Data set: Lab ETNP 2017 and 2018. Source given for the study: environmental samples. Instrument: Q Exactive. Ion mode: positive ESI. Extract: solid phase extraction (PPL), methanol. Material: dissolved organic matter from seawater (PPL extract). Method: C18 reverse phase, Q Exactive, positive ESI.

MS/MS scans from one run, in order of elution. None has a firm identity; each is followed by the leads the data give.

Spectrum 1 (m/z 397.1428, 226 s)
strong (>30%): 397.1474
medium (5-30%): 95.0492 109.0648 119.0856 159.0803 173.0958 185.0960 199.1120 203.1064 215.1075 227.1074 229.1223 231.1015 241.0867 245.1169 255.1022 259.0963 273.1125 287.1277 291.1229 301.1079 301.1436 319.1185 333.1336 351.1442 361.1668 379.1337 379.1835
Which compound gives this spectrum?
Likely calcium adduct ion: CaC14H31NO7S+.

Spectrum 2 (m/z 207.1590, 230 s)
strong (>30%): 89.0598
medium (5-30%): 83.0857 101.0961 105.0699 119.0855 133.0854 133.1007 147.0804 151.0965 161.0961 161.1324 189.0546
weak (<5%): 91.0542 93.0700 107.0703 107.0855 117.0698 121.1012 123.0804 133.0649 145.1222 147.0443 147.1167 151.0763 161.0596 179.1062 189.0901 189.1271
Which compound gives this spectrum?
[M+H]+ of C10H22O4; probably Triethylene glycol monobutyl ether, CCCCOCCOCCOCCO or a near isomer.
Peaks: 83.0857 C6H11+ (loss of C4H12O4); 89.0598 C4H9O2+ (loss of C6H14O2); 101.0961 C6H13O+ (loss of C4H10O3); 105.0699 C8H9+ (loss of C2H14O4); 119.0855 C9H11+ (loss of CH12O4); 151.0965 C6H15O4+ (loss of C4H8)
Candidates for C10H22O4 [M+H]+, with the chance of each: Triethylene glycol monobutyl ether, CCCCOCCOCCOCCO (0.27); not listed (0.73)

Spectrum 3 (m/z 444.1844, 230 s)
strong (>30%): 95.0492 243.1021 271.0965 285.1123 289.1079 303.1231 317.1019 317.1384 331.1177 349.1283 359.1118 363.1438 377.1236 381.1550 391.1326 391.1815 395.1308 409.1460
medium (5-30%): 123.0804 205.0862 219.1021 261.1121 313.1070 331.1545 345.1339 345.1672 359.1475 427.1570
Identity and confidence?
C20H30NO10+; most likely C20H26O10 as [M+NH4]+. No structure assigned.
Peaks: 95.0492 C6H7O+; 123.0804 C8H11O+; 205.0862 C12H13O3+; 219.1021 C13H15O3+; 243.1021 C15H15O3+; 261.1121 C15H17O4+ (loss of C5H13NO6); 285.1123 C17H17O4+ (loss of C3H13NO6); 303.1231 C17H19O5+ (loss of C3H11NO5); 313.1070 C18H17O5+ (loss of C2H13NO5); 317.1019 C17H17O6+ (loss of C3H13NO4); 317.1384 C18H21O5+ (loss of C2H9NO5); 331.1177 C18H19O6+ (loss of C2H11NO4); 331.1545 C19H23O5+ (loss of CH7NO5); 345.1339 C19H21O6+ (loss of CH9NO4); 349.1283 C18H21O7+ (loss of C2H9NO3); 359.1118 C19H19O7+ (loss of CH11NO3); 363.1438 C19H23O7+ (loss of CH7NO3); 377.1236 C19H21O8+ (loss of CH9NO2); 381.1550 C19H25O8+ (loss of CH5NO2)

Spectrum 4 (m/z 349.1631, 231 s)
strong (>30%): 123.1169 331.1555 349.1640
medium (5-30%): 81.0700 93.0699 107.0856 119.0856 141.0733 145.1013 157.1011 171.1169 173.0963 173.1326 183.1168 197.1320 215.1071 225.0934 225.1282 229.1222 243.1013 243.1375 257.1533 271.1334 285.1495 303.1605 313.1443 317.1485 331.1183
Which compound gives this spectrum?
C19H25O6+; most likely C19H24O6 as [M+H]+. No structure assigned.
Peaks: 81.0700 C6H9+; 93.0699 C7H9+; 107.0856 C8H11+; 119.0856 C9H11+; 123.1169 C9H15+; 157.1011 C12H13+ (loss of C7H12O6); 171.1169 C13H15+ (loss of C6H10O6); 173.0963 C12H13O+ (loss of C7H12O5); 173.1326 C13H17+ (loss of C6H8O6); 183.1168 C14H15+ (loss of C5H10O6); 197.1320 C15H17+ (loss of C4H8O6); 215.1071 C14H15O2+ (loss of C5H10O4); 225.1282 C16H17O+ (loss of C3H8O5); 229.1222 C15H17O2+ (loss of C4H8O4); 243.1013 C15H15O3+ (loss of C4H10O3); 243.1375 C16H19O2+ (loss of C3H6O4); 257.1533 C17H21O2+ (loss of C2H4O4); 271.1334 C17H19O3+ (loss of C2H6O3); 285.1495 C18H21O3+ (loss of CH2O2 + H2O); 303.1605 C18H23O4+ (loss of CH2O2); 313.1443 C19H21O4+ (loss of 2 H2O); 331.1555 C19H23O5+ (loss of H2O); 349.1640 C19H25O6+ precursor

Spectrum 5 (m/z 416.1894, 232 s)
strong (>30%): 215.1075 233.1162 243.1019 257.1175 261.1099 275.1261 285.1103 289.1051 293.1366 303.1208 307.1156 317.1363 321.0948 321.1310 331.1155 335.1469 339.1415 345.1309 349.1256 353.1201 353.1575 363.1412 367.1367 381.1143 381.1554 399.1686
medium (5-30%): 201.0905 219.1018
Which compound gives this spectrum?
No confident match or formula.

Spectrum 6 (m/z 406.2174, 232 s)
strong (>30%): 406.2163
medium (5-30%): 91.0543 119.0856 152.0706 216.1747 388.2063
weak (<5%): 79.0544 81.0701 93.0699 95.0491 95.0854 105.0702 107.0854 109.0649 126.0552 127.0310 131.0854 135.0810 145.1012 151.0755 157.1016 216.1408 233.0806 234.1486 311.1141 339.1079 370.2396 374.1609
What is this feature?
Neutral losses: H2O to 388.2063. Fragments with one fitting formula: 157.1016 C12H13+, 152.0706 C8H10NO2+, 135.0810 C9H11O+, 131.0854 C10H11+, 126.0552 C6H8NO2+, 119.0856 C9H11+, 109.0649 C7H9O+, 107.0854 C8H11+, 105.0702 C8H9+, 95.0854 C7H11+, 95.0491 C6H7O+, 93.0699 C7H9+, 91.0543 C7H7+, 81.0701 C6H9+, 79.0544 C6H7+. Often a marker: 91.0543 (benzyl or tropylium); isomers are possible. Formula candidates: C17H32N3O8+ (84% of fragment height); C19H37NO4PS+ (88% of fragment height).

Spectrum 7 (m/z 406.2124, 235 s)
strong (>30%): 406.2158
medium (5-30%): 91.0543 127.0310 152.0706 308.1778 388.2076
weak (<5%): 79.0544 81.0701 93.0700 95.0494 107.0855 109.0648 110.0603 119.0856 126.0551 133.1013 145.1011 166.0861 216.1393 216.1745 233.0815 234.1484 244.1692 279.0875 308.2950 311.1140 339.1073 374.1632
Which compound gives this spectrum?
Ion formula probably C23H33ClNO3+.
Peaks: 79.0544 C6H7+; 81.0701 C6H9+; 91.0543 C7H7+; 93.0700 C7H9+; 95.0494 C6H7O+; 107.0855 C8H11+; 109.0648 C7H9O+; 110.0603 C6H8NO+; 119.0856 C9H11+; 126.0551 C6H8NO2+; 127.0310 C7H8Cl+; 152.0706 C8H10NO2+; 166.0861 C9H12NO2+; 216.1393 C14H18NO+ (loss of C9H15ClO2); 216.1745 C15H22N+ (loss of C8H11ClO3); 234.1484 C14H20NO2+ (loss of C9H13ClO); 244.1692 C16H22NO+ (loss of C7H11ClO2); 308.1778 C18H27ClNO+ (loss of C5H6O2); 374.1632 C22H27ClO3+•; 406.2158 C23H33ClNO3+ precursor

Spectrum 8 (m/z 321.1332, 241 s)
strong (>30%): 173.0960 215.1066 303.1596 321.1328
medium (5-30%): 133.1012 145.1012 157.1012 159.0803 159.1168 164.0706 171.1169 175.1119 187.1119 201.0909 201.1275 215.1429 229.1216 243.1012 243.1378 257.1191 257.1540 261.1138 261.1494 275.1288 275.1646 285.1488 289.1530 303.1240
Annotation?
C17H21O6+; most likely C17H20O6 as [M+H]+. No structure assigned.
Peaks: 157.1012 C12H13+ (loss of C5H8O6); 159.0803 C11H11O+ (loss of C6H10O5); 159.1168 C12H15+ (loss of C5H6O6); 171.1169 C13H15+ (loss of C4H6O6); 173.0960 C12H13O+ (loss of C5H8O5); 175.1119 C12H15O+ (loss of C5H6O5); 187.1119 C13H15O+ (loss of C4H6O5); 201.0909 C13H13O2+ (loss of C4H8O4); 201.1275 C14H17O+ (loss of C3H4O5); 215.1066 C14H15O2+ (loss of C3H6O4); 215.1429 C15H19O+ (loss of C2H2O5); 229.1216 C15H17O2+ (loss of C2H4O4); 243.1012 C15H15O3+ (loss of C2H6O3); 243.1378 C16H19O2+ (loss of CH2O4); 275.1288 C16H19O4+ (loss of CH2O2); 303.1240 C17H19O5+ (loss of H2O); 321.1328 C17H21O6+ precursor

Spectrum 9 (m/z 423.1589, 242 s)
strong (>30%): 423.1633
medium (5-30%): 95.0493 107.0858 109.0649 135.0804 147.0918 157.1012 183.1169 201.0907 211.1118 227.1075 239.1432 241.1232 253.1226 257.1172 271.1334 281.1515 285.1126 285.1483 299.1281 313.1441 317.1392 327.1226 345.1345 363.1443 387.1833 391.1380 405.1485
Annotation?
Likely calcium adduct ion: CaC16H33NO7S+. A better scan would help confirm this.

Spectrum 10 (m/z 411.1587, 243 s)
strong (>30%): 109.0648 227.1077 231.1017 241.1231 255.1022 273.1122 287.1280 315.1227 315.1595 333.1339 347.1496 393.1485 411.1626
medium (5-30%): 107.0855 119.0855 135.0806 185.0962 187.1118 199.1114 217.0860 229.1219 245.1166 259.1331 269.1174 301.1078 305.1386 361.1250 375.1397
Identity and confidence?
Likely calcium adduct ion: CaC15H33NO7S+.

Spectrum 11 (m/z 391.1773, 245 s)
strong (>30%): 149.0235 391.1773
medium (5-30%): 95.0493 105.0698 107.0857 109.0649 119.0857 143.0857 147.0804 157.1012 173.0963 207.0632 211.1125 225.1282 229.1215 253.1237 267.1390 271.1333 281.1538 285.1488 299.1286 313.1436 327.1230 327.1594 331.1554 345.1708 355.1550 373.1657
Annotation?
C21H27O7+; most likely C21H26O7 as [M+H]+. No structure assigned.
Peaks: 95.0493 C6H7O+; 105.0698 C8H9+; 107.0857 C8H11+; 109.0649 C7H9O+; 119.0857 C9H11+; 143.0857 C11H11+; 147.0804 C10H11O+; 149.0235 C8H5O3+; 157.1012 C12H13+; 173.0963 C12H13O+; 211.1125 C15H15O+ (loss of C6H12O6); 225.1282 C16H17O+ (loss of C5H10O6); 229.1215 C15H17O2+ (loss of C6H10O5); 267.1390 C18H19O2+ (loss of C3H8O5); 271.1333 C17H19O3+ (loss of C4H8O4); 281.1538 C19H21O2+ (loss of C2H6O5); 285.1488 C18H21O3+ (loss of C3H6O4); 299.1286 C18H19O4+ (loss of C3H8O3); 313.1436 C19H21O4+ (loss of C2H6O3); 327.1230 C19H19O5+ (loss of C2H8O2); 327.1594 C20H23O4+ (loss of CH2O2 + H2O); 331.1554 C19H23O5+ (loss of C2H4O2); 345.1708 C20H25O5+ (loss of CH2O2); 355.1550 C21H23O5+ (loss of 2 H2O); 373.1657 C21H25O6+ (loss of H2O); 391.1773 C21H27O7+ precursor

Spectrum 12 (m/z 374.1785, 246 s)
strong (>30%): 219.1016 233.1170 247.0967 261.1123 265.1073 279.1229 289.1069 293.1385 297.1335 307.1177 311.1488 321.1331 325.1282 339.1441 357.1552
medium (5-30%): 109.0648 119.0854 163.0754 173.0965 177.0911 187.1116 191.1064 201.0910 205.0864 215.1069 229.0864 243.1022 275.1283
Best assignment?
Fragments with one fitting formula: 119.0854 C9H11+, 109.0648 C7H9O+.

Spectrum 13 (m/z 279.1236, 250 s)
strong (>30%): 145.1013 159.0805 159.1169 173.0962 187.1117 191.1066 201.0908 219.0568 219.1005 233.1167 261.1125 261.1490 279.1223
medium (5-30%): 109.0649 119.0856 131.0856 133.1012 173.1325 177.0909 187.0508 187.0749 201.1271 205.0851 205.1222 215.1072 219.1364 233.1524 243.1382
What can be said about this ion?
Ion formula C15H19O5+; adduct and structure open.
Peaks: 109.0649 C7H9O+ (loss of C8H10O4); 119.0856 C9H11+ (loss of C6H8O5); 131.0856 C10H11+ (loss of C5H8O5); 159.0805 C11H11O+ (loss of C4H8O4); 159.1169 C12H15+ (loss of C3H4O5); 173.0962 C12H13O+ (loss of C3H6O4); 173.1325 C13H17+ (loss of C2H2O5); 177.0909 C11H13O2+ (loss of C4H6O3); 187.0749 C12H11O2+ (loss of C3H8O3); 187.1117 C13H15O+ (loss of C2H4O4); 191.1066 C12H15O2+ (loss of C3H4O3); 201.0908 C13H13O2+ (loss of C2H6O3); 201.1271 C14H17O+ (loss of CH2O4); 205.0851 C12H13O3+ (loss of C3H6O2); 205.1222 C13H17O2+ (loss of C2H2O3); 215.1072 C14H15O2+ (loss of CH2O2 + H2O); 233.1167 C14H17O3+ (loss of CH2O2); 261.1125 C15H17O4+ (loss of H2O); 279.1223 C15H19O5+ precursor

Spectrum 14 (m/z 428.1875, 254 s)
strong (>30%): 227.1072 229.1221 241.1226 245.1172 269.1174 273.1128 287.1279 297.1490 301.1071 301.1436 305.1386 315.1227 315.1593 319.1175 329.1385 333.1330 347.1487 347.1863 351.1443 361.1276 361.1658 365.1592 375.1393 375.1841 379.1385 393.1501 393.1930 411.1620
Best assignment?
Likely metal adduct ion.

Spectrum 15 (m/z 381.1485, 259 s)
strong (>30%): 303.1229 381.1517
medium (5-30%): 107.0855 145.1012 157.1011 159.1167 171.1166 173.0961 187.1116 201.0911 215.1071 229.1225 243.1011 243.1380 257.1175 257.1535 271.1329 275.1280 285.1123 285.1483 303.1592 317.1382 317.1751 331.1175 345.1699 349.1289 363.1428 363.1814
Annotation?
Likely calcium adduct ion: CaC14H31NO6S+.

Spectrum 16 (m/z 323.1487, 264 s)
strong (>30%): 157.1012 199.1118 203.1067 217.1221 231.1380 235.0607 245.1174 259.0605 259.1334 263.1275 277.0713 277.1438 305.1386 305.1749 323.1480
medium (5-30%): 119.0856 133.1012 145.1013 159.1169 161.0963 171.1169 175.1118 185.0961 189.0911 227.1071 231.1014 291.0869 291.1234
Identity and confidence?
C17H23O6+; most likely C17H22O6 as [M+H]+. No structure assigned.
Peaks: 119.0856 C9H11+; 157.1012 C12H13+ (loss of C5H10O6); 159.1169 C12H15+ (loss of C5H8O6); 161.0963 C11H13O+ (loss of C6H10O5); 171.1169 C13H15+ (loss of C4H8O6); 175.1118 C12H15O+ (loss of C5H8O5); 185.0961 C13H13O+ (loss of C4H10O5); 189.0911 C12H13O2+ (loss of C5H10O4); 199.1118 C14H15O+ (loss of C3H8O5); 203.1067 C13H15O2+ (loss of C4H8O4); 217.1221 C14H17O2+ (loss of C3H6O4); 227.1071 C15H15O2+ (loss of C2H8O4); 231.1014 C14H15O3+ (loss of C3H8O3); 231.1380 C15H19O2+ (loss of C2H4O4); 235.0607 C12H11O5+ (loss of C5H12O); 245.1174 C15H17O3+ (loss of C2H6O3); 259.1334 C16H19O3+ (loss of CH2O2 + H2O); 263.1275 C15H19O4+ (loss of C2H4O2); 277.1438 C16H21O4+ (loss of CH2O2); 291.1234 C16H19O5+ (loss of CH4O); 305.1386 C17H21O5+ (loss of H2O); 323.1480 C17H23O6+ precursor

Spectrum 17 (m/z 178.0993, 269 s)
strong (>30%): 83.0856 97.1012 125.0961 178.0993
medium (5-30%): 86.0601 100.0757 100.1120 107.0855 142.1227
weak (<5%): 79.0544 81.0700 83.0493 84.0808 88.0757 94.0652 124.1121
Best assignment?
Tentatively 8-chlorooctanamide, NC(=O)CCCCCCCCl (C8H16ClNO, [M+H]+).
Peaks: 79.0544 C6H7+ (loss of C2H10ClNO); 81.0700 C6H9+ (loss of C2H8ClNO); 83.0856 C6H11+ (loss of C2H6ClNO); 86.0601 C4H8NO+ (loss of C4H9Cl); 97.1012 C7H13+ (loss of CH4ClNO); 100.0757 C5H10NO+ (loss of C3H7Cl); 100.1120 C6H14N+ (loss of C2H3ClO); 142.1227 C8H16NO+ (loss of HCl); 178.0993 C8H17ClNO+ precursor
Candidates for C8H16ClNO [M+H]+, with the chance of each: 8-chlorooctanamide, NC(=O)CCCCCCCCl (0.64); not listed (0.36)

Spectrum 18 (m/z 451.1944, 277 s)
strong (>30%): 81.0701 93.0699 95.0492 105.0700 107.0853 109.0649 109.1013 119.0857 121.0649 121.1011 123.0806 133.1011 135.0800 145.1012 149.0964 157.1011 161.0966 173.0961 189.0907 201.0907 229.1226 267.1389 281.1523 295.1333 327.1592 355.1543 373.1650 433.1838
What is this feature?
Ion formula probably C23H31O9+. A better scan would help confirm this.
Peaks: 81.0701 C6H9+; 93.0699 C7H9+; 95.0492 C6H7O+; 105.0700 C8H9+; 107.0853 C8H11+; 109.0649 C7H9O+; 109.1013 C8H13+; 119.0857 C9H11+; 121.0649 C8H9O+; 121.1011 C9H13+; 123.0806 C8H11O+; 135.0800 C9H11O+; 149.0964 C10H13O+; 157.1011 C12H13+; 161.0966 C11H13O+; 173.0961 C12H13O+; 189.0907 C12H13O2+; 201.0907 C13H13O2+; 229.1226 C15H17O2+; 267.1389 C18H19O2+ (loss of C5H12O7); 327.1592 C20H23O4+ (loss of C3H8O5); 355.1543 C21H23O5+ (loss of C2H8O4); 373.1650 C21H25O6+ (loss of C2H6O3)

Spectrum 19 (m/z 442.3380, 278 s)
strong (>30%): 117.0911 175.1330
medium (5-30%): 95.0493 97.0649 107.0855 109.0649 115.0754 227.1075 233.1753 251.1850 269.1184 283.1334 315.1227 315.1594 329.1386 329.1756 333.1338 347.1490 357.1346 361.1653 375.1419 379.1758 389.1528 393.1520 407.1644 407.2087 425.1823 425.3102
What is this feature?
[M+NH4]+ of C21H44O8; probably PPG (7), CC(O)COC(C)COC(C)COC(C)COC(C)COC(C)COC(C)CO or a near isomer. Class: Organooxygen compounds. A better scan would help confirm this.
Peaks: 95.0493 C6H7O+; 97.0649 C6H9O+; 107.0855 C8H11+; 109.0649 C7H9O+; 115.0754 C6H11O2+; 117.0911 C6H13O2+; 175.1330 C9H19O3+; 233.1753 C12H25O4+; 251.1850 C12H27O5+ (loss of C9H21NO3); 425.3102 C21H45O8+ (loss of NH3)
Candidates for C21H44O8 [M+NH4]+, with the chance of each: PPG (7), CC(O)COC(C)COC(C)COC(C)COC(C)COC(C)COC(C)CO (0.15); not listed (0.85)
